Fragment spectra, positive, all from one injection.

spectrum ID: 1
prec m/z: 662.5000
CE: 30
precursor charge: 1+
* 107.9670[4]
* 136.0619[100] <C5H6N5+>
* 662.5011[35] <C40H64N5O3+ (precursor)>
-> Ion formula probably C40H64N5O3+. tR 21.8 min.
Ranked candidates for C40H63N5O3 [M+H]+: adenosylhopane, CC(CCC1OC(n2cnc3c(N)ncnc32)C(O)C1O)C1CCC2(C)C1CCC1(C)C2CCC2C3(C)CCCC(C)(C)C3CCC21C 37%; CC(CCC1OC(n2cnc3c(N)ncnc32)C(O)C1O)C1CC2CCC3(C)C(CCC4C5(C)CCCC(C)(C)C5CCC43C)C2(C)C1 4%; something else 59%

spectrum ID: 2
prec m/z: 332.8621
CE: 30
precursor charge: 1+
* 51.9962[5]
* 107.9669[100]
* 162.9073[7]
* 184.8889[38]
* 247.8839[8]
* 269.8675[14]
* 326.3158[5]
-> Likely inorganic or metal-containing ion. tR 21.8 min.

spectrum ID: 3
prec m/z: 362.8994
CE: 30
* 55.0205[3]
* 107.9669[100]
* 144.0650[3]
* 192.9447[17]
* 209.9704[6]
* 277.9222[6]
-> Probably not a sample metabolite as such: salt cluster ion, N4O12Na5+. tR 21.8 min.

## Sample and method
Acquired on: Thermo Q Exactive Orbitrap
Preparation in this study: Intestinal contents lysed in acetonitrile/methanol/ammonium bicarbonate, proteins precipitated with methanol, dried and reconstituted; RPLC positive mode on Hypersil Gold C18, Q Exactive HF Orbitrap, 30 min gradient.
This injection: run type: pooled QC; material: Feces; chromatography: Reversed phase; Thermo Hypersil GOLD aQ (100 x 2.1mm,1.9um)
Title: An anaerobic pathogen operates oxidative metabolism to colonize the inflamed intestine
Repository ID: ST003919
